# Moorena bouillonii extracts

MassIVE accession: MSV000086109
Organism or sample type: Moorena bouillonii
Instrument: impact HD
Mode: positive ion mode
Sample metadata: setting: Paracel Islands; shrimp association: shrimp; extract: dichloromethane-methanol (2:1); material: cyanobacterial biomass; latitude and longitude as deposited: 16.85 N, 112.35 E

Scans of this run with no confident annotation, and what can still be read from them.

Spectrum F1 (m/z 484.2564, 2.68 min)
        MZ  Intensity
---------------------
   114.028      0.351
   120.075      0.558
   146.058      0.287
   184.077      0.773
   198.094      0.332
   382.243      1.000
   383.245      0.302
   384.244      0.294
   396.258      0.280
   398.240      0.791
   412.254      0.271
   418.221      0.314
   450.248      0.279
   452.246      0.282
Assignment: No formula scored well. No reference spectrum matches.

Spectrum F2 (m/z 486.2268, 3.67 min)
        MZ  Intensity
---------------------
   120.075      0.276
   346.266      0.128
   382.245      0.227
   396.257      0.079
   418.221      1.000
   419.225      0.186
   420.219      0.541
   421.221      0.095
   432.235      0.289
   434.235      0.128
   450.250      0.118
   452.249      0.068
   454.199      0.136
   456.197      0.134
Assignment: Losses from the precursor: CH4O to 454.199, HCl to 450.250. No formula scored well. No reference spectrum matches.

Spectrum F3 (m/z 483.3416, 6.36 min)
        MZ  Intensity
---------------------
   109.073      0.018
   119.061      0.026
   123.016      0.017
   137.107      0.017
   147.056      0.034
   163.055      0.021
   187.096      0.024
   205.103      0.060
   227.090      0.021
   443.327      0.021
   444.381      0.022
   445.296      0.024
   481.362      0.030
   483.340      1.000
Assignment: Low-mass fragments fit 163.055 C13H7+, 137.107 C8H13N2+. No formula scored well. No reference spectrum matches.

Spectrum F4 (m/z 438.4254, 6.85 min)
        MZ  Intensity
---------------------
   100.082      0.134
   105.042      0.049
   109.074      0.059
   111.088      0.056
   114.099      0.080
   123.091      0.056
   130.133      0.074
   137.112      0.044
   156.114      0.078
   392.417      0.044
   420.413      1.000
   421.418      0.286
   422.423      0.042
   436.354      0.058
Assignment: Losses from the precursor: H2O to 420.413. Low-mass fragments fit 123.091 C7H11N2+. No formula scored well. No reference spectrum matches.

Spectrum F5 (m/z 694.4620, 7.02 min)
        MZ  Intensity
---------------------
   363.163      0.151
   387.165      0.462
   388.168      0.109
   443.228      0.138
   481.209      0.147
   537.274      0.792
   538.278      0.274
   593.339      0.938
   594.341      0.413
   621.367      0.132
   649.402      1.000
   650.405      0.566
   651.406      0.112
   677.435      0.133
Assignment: Losses from the precursor: NH3 to 677.435, C2H7N to 649.402. No formula scored well. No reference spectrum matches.
